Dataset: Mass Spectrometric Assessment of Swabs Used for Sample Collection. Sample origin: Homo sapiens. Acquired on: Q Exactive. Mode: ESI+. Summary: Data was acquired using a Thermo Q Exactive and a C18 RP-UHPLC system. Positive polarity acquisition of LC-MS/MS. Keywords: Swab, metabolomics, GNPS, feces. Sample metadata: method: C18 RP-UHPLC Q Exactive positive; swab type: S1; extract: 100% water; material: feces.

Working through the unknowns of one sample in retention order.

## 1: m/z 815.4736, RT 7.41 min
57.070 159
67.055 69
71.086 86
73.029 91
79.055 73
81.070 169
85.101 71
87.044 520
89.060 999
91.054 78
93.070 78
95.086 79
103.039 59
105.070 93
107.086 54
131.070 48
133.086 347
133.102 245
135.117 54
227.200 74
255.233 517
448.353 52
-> Fragments with one fitting formula: 135.117 C10H15+, 107.086 C8H11+, 105.070 C8H9+, 103.039 C4H7O3+, 95.086 C7H11+, 93.070 C7H9+, 91.054 C7H7+, 89.060 C4H9O2+, 87.044 C4H7O2+, 85.101 C6H13+, 81.070 C6H9+, 79.055 C6H7+, 73.029 C3H5O2+, 71.086 C5H11+, 67.055 C5H7+, 57.070 C4H9+. Commonly read as 89.060 (polyethylene glycol unit), though other structures fit. No confident formula. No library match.

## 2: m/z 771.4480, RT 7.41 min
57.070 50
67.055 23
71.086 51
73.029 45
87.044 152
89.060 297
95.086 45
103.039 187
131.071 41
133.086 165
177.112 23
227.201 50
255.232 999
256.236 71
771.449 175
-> Fragments with one fitting formula: 103.039 C4H7O3+, 89.060 C4H9O2+, 87.044 C4H7O2+, 71.086 C5H11+, 57.070 C4H9+. Commonly read as 89.060 (polyethylene glycol unit), though other structures fit. No confident formula. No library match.

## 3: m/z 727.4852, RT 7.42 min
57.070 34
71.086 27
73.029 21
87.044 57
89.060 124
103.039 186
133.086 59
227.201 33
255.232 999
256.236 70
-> Tentative composition C36H71O14+. Estimated probability 0.89.
Peak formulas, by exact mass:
255.232: C16H31O2+
103.039: C4H7O3+
89.060: C4H9O2+
87.044: C4H7O2+

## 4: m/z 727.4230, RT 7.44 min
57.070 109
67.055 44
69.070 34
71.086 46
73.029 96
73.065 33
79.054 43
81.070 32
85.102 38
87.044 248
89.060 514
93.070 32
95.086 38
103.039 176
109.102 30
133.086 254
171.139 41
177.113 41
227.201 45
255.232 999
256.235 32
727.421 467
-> Fragments with one fitting formula: 103.039 C4H7O3+, 89.060 C4H9O2+, 87.044 C4H7O2+, 73.029 C3H5O2+, 57.070 C4H9+. Commonly read as 89.060 (polyethylene glycol unit), though other structures fit. Formula candidates: C36H64NaO13+ (score 0.30, explains 97%). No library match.

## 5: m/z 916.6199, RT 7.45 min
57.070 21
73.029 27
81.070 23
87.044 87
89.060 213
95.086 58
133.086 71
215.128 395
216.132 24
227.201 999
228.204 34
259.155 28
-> C45H90NO17+; most likely C45H86O17 as [M+NH4]+. No structure assigned. Estimated probability 0.75.
Possible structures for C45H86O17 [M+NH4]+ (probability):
CCCCCCCCCCCC(=O)OCCOCCOCCOCCOCCOCCOCCOCCOCCOCCOCCOCCOC(=O)CCCCCCCC(=O)O (in silico) 0.15
other 0.85
Peak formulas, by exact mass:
227.201: C14H27O2+
215.128: C11H19O4+
95.086: C7H11+
89.060: C4H9O2+
87.044: C4H7O2+

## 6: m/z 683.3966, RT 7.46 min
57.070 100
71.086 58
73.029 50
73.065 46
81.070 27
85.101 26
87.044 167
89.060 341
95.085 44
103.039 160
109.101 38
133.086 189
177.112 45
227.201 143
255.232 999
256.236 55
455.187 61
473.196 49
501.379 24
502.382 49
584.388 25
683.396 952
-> Fragments with one fitting formula: 103.039 C4H7O3+, 89.060 C4H9O2+, 87.044 C4H7O2+, 73.029 C3H5O2+, 71.086 C5H11+, 57.070 C4H9+. Commonly read as 89.060 (polyethylene glycol unit), though other structures fit. No confident formula. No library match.

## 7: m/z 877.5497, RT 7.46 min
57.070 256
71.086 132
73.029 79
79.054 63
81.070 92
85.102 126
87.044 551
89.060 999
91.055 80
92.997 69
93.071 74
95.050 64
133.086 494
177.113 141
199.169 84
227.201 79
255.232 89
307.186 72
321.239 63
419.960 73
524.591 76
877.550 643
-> Tentative composition C43H82NaO16+. This ion alone may not settle the call. Estimated probability 0.69.
Peak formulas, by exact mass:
877.550: precursor
255.232: C16H31O2+
227.201: C14H27O2+
199.169: C12H23O2+
95.050: C6H7O+
93.071: C7H9+
91.055: C7H7+
89.060: C4H9O2+
87.044: C4H7O2+
85.102: C6H13+
81.070: C6H9+
79.054: C6H7+
73.029: C3H5O2+
71.086: C5H11+
57.070: C4H9+

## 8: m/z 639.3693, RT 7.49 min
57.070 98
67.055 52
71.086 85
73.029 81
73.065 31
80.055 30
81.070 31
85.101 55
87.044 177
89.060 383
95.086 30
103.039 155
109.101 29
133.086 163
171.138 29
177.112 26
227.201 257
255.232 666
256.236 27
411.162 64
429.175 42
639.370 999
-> Fragments with one fitting formula: 103.039 C4H7O3+, 89.060 C4H9O2+, 87.044 C4H7O2+, 85.101 C6H13+, 73.029 C3H5O2+, 71.086 C5H11+, 67.055 C5H7+, 57.070 C4H9+. Commonly read as 89.060 (polyethylene glycol unit), though other structures fit. Formula candidates: C29H55N2O13+ (score 0.25, explains 91%). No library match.

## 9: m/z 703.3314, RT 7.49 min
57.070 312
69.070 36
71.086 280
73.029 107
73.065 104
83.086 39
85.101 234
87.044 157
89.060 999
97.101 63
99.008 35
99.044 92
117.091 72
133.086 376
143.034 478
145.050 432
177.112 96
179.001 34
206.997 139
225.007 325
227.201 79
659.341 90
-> Fragments with one fitting formula: 145.050 C6H9O4+, 143.034 C6H7O4+, 117.091 C6H13O2+, 99.044 C5H7O2+, 97.101 C7H13+, 89.060 C4H9O2+, 87.044 C4H7O2+, 85.101 C6H13+, 73.065 C4H9O+, 73.029 C3H5O2+, 71.086 C5H11+, 57.070 C4H9+. Commonly read as 89.060 (polyethylene glycol unit), though other structures fit. No confident formula. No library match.

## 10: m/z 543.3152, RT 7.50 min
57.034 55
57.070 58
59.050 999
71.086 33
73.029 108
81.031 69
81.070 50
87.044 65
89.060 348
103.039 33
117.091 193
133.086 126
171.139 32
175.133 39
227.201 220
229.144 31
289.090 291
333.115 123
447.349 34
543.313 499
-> Fragments with one fitting formula: 117.091 C6H13O2+, 89.060 C4H9O2+, 87.044 C4H7O2+, 73.029 C3H5O2+, 59.050 C3H7O+, 57.070 C4H9+, 57.034 C3H5O+. Commonly read as 89.060 (polyethylene glycol unit), though other structures fit. No confident formula. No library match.

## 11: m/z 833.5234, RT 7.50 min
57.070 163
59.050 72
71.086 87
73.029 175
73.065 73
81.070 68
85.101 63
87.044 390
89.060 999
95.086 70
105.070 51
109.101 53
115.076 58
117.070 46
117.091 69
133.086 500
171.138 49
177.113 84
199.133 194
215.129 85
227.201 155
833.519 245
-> C41H78NaO15+; most likely C41H78O15 as [M+Na]+. No structure assigned. This ion alone may not settle the call. Estimated probability 0.84.
Peak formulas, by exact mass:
833.519: precursor
227.201: C14H27O2+
215.129: C11H19O4+
199.133: C11H19O3+
171.138: C10H19O2+
117.091: C6H13O2+
117.070: C9H9+
115.076: C6H11O2+
109.101: C8H13+
105.070: C8H9+
95.086: C7H11+
89.060: C4H9O2+
87.044: C4H7O2+
85.101: C6H13+
81.070: C6H9+
73.065: C4H9O+
73.029: C3H5O2+
71.086: C5H11+
59.050: C3H7O+
57.070: C4H9+

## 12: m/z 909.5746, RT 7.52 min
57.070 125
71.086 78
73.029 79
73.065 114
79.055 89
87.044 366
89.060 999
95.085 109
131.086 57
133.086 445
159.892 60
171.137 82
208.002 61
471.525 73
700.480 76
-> C44H86NaO17+; most likely C44H86O17 as [M+Na]+. No structure assigned. This ion alone may not settle the call. Estimated probability 0.87.
Peak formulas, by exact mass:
171.137: C10H19O2+
131.086: C10H11+
95.085: C7H11+
89.060: C4H9O2+
87.044: C4H7O2+
79.055: C6H7+
73.065: C4H9O+
73.029: C3H5O2+
71.086: C5H11+
57.070: C4H9+

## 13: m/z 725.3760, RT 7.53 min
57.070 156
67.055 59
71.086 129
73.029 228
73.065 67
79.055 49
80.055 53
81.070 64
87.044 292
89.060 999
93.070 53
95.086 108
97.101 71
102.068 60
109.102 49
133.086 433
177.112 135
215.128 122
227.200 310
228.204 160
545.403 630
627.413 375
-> Fragments with one fitting formula: 97.101 C7H13+, 95.086 C7H11+, 93.070 C7H9+, 89.060 C4H9O2+, 87.044 C4H7O2+, 81.070 C6H9+, 73.065 C4H9O+, 73.029 C3H5O2+, 71.086 C5H11+, 67.055 C5H7+, 57.070 C4H9+. Commonly read as 89.060 (polyethylene glycol unit), though other structures fit. No confident formula. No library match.

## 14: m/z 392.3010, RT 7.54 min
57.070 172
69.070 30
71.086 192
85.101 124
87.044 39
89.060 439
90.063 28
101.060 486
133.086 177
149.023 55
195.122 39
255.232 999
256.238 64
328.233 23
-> Formula candidates: C20H42NO6+ (score 0.88, explains 87%). Top candidate: [M+NH4]+ of C20H38O6. Under C20H42NO6+: peaks explained: 255.232 C16H31O2+, 101.060 C5H9O2+, 89.060 C4H9O2+, 85.101 C6H13+, 71.086 C5H11+, 57.070 C4H9+. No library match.

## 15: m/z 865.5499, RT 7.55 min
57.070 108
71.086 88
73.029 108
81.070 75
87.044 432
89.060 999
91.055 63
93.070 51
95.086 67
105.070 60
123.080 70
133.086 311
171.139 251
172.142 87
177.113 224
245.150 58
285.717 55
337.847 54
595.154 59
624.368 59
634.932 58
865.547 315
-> C42H82NaO16+; most likely C42H82O16 as [M+Na]+. No structure assigned. This ion alone may not settle the call. Estimated probability 0.87.
Peak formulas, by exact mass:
865.547: precursor
171.139: C10H19O2+
105.070: C8H9+
95.086: C7H11+
93.070: C7H9+
91.055: C7H7+
89.060: C4H9O2+
87.044: C4H7O2+
81.070: C6H9+
73.029: C3H5O2+
71.086: C5H11+
57.070: C4H9+

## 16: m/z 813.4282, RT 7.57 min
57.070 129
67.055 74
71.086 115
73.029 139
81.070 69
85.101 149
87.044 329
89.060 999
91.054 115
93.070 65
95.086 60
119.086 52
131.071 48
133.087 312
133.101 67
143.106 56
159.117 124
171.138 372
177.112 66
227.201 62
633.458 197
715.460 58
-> Fragments with one fitting formula: 171.138 C10H19O2+, 159.117 C12H15+, 143.106 C8H15O2+, 119.086 C9H11+, 95.086 C7H11+, 93.070 C7H9+, 91.054 C7H7+, 89.060 C4H9O2+, 87.044 C4H7O2+, 85.101 C6H13+, 81.070 C6H9+, 73.029 C3H5O2+, 71.086 C5H11+, 67.055 C5H7+, 57.070 C4H9+. Commonly read as 89.060 (polyethylene glycol unit), though other structures fit. No confident formula. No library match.

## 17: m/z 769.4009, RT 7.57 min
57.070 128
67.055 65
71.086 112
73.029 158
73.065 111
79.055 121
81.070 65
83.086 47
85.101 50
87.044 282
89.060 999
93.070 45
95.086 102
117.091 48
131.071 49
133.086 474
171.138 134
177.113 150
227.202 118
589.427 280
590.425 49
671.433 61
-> Fragments with one fitting formula: 171.138 C10H19O2+, 95.086 C7H11+, 89.060 C4H9O2+, 87.044 C4H7O2+, 81.070 C6H9+, 79.055 C6H7+, 73.065 C4H9O+, 73.029 C3H5O2+, 71.086 C5H11+, 67.055 C5H7+, 57.070 C4H9+. Commonly read as 89.060 (polyethylene glycol unit), though other structures fit. No confident formula. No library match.

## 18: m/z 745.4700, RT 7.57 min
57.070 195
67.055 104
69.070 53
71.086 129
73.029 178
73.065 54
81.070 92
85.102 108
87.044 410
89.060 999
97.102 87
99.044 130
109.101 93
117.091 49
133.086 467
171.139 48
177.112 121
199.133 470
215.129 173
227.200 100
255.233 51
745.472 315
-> C37H70NaO13+; most likely C37H70O13 as [M+Na]+. No structure assigned. This ion alone may not settle the call. Estimated probability 0.82.
Peak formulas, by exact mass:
745.472: precursor
227.200: C14H27O2+
199.133: C11H19O3+
171.139: C10H19O2+
117.091: C6H13O2+
109.101: C8H13+
99.044: C5H7O2+
97.102: C7H13+
89.060: C4H9O2+
87.044: C4H7O2+
85.102: C6H13+
81.070: C6H9+
73.065: C4H9O+
73.029: C3H5O2+
71.086: C5H11+
69.070: C5H9+
67.055: C5H7+
57.070: C4H9+

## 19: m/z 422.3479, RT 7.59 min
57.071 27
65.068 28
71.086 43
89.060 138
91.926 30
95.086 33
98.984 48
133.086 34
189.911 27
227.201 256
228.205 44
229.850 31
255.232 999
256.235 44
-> Composition C22H48NO6+; not identified further. Much of the strong signal is not assigned to this ion.

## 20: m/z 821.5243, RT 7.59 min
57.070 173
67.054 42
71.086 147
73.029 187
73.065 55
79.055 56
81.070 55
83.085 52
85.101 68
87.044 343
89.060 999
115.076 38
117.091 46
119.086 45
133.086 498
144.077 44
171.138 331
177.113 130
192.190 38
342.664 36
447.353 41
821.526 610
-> Tentatively CCCCCCCC(=O)OCCOCCOCCOCCOCCOCCOCCOCCOCCOCCOCCOCCOC(=O)CCCCCCC or a related isomer (C40H78O15, [M+Na]+). This ion alone may not settle the call. Estimated probability 0.51.
Peak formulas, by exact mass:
821.526: precursor
171.138: C10H19O2+
119.086: C9H11+
117.091: C6H13O2+
89.060: C4H9O2+
87.044: C4H7O2+
85.101: C6H13+
83.085: C6H11+
81.070: C6H9+
79.055: C6H7+
73.065: C4H9O+
73.029: C3H5O2+
71.086: C5H11+
67.054: C5H7+
57.070: C4H9+

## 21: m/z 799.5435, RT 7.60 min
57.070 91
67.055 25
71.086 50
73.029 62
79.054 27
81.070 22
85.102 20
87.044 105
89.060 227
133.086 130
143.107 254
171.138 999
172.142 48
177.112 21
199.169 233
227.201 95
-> Tentative composition C40H79O15+. This ion alone may not settle the call. Estimated probability 0.60.
Peak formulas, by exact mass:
227.201: C14H27O2+
199.169: C12H23O2+
171.138: C10H19O2+
143.107: C8H15O2+
89.060: C4H9O2+
87.044: C4H7O2+
73.029: C3H5O2+
71.086: C5H11+
57.070: C4H9+

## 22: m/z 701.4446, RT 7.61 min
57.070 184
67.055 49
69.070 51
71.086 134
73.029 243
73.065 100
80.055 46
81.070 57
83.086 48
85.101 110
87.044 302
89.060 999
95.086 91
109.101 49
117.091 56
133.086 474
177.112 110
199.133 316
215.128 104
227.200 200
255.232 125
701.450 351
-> C35H66NaO12+; most likely C35H66O12 as [M+Na]+. No structure assigned. This ion alone may not settle the call. Estimated probability 0.87.
Peak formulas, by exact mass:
701.450: precursor
255.232: C16H31O2+
227.200: C14H27O2+
215.128: C11H19O4+
199.133: C11H19O3+
117.091: C6H13O2+
109.101: C8H13+
95.086: C7H11+
89.060: C4H9O2+
87.044: C4H7O2+
85.101: C6H13+
83.086: C6H11+
81.070: C6H9+
73.065: C4H9O+
73.029: C3H5O2+
71.086: C5H11+
69.070: C5H9+
67.055: C5H7+
57.070: C4H9+
